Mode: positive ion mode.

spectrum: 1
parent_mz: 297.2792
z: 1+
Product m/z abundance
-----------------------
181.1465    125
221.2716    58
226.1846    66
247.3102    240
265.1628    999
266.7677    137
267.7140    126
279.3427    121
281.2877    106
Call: Composition C19H37O2+; not identified further. This scan alone may not settle the call. Retention time: 24.9 min.

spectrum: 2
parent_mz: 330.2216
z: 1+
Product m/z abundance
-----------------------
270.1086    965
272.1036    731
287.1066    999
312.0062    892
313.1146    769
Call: Best ion formula, uncertain: C24H28N+. Retention time: 25.0 min.

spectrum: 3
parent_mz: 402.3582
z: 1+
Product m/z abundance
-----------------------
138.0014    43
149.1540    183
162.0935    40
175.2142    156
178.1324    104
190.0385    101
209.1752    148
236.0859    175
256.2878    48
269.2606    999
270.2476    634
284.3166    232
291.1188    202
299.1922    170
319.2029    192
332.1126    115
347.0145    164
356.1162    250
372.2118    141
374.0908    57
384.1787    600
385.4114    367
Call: Composition C23H48NO4+; not identified further. This scan alone may not settle the call. Some main peaks are unassigned, so the spectrum may be mixed. Retention time: 25.0 min.

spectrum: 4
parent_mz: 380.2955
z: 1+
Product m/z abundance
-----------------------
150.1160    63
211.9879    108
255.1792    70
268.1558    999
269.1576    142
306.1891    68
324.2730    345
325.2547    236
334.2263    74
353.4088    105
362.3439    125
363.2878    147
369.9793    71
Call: Composition C26H38NO+; not identified further. This scan alone may not settle the call. Retention time: 25.1 min.

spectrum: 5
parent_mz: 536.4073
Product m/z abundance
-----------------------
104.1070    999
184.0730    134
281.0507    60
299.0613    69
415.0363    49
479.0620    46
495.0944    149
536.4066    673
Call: Likely formula C28H58NO6P ([M+H]+, ion C28H59NO6P+). Class: Glycerophospholipids. Retention time: 25.3 min.
Peaks: 536.4066 C28H59NO6P+ (precursor); 184.0730 C5H15NO4P+; 104.1070 C5H14NO+

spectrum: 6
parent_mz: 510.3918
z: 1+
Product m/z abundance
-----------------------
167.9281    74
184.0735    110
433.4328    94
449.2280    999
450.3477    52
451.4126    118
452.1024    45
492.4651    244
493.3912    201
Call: Best ion formula, uncertain: C26H57NO6P+. Retention time: 25.4 min.

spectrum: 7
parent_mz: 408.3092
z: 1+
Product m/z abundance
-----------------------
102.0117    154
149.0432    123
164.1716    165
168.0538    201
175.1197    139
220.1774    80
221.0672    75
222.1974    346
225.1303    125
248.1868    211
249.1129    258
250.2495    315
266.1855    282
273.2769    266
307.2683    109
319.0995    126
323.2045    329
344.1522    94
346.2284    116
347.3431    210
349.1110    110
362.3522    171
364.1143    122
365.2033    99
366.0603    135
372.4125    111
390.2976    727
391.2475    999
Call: Best ion formula, uncertain: C24H42NO4+. This scan alone may not settle the call. Retention time: 25.8 min.

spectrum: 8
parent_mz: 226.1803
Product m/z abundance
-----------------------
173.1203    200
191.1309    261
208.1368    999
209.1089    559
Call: Composition C13H24NO2+; not identified further. This scan alone may not settle the call. Some main peaks are unassigned, so the spectrum may be mixed. Retention time: 25.8 min.

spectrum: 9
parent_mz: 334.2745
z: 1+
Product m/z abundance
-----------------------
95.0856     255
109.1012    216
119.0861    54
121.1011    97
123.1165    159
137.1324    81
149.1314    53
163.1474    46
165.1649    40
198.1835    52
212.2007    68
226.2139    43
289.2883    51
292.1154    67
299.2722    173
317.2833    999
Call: Best ion formula, uncertain: C21H36NO2+. Retention time: 25.9 min.

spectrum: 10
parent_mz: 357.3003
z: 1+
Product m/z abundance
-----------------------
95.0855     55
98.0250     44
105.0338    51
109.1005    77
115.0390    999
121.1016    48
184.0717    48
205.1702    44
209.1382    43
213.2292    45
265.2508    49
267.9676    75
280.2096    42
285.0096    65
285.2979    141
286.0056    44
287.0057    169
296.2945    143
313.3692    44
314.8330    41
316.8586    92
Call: Best ion formula, uncertain: C21H41O4+. Retention time: 26.0 min.
Peaks: 121.1016 C9H13+; 115.0390 C5H7O3+; 109.1005 C8H13+; 105.0338 C7H5O+; 95.0855 C7H11+

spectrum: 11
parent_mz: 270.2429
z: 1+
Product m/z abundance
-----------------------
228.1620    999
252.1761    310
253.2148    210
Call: Best ion formula, uncertain: C16H32NO2+. Some main peaks are unassigned, so the spectrum may be mixed. Retention time: 26.1 min.

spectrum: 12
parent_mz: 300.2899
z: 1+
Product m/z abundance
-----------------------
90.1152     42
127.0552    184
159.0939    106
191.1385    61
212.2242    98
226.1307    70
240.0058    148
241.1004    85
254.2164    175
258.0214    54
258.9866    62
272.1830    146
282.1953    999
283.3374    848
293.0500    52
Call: Composition C18H38NO2+; not identified further. Retention time: 26.2 min.

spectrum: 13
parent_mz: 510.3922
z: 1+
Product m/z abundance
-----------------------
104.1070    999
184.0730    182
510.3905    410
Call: Probably LPC O-18:0, C26H56NO6P, as [M+H]+. Retention time: 26.4 min.
Peaks: 510.3905 C26H57NO6P+ (precursor); 184.0730 C5H15NO4P+; 104.1070 C5H14NO+

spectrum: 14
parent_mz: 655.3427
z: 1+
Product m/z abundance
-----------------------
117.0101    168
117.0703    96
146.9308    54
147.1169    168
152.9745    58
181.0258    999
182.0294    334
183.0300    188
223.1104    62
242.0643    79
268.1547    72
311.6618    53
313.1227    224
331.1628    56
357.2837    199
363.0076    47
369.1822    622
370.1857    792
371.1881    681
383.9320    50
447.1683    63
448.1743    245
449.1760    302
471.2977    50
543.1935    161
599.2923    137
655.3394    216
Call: Small ions: 147.1169 C11H15+, 117.0703 C9H9+. Retention time: 26.4 min.

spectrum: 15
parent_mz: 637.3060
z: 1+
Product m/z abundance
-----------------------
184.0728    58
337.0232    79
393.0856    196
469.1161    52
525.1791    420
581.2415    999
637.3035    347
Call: Tentatively CC(C)(C)c1ccc(OP2(=O)OCC3(CO2)COP(=O)(Oc2ccc(C(C)(C)C)cc2C(C)(C)C)OC3)c(C(C)(C)C)c1 (C33H50O8P2, [M+H]+). This scan alone may not settle the call. Retention time: 26.5 min.
Peaks: 637.3035 C33H51O8P2+ (precursor); 581.2415 C29H43O8P2+ loss of C4H8; 525.1791 C25H35O8P2+; 469.1161 C21H27O8P2+; 393.0856 C15H23O8P2+; 337.0232 C11H15O8P2+
Structure candidates for C33H50O8P2 [M+H]+, most likely first: CC(C)(C)c1ccc(OP2(=O)OCC3(CO2)COP(=O)(Oc2ccc(C(C)(C)C)cc2C(C)(C)C)OC3)c(C(C)(C)C)c1, p=60%; something else, p=40%

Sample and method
Source: Homo sapiens
Instrument: LTQ Orbitrap Velos
Material: cultured lung cells, lipid extract
Treatment: mock infection
Extract: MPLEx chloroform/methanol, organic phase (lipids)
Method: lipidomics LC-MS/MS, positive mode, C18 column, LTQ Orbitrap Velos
Strain: Calu-3
Time: 36 h
Study: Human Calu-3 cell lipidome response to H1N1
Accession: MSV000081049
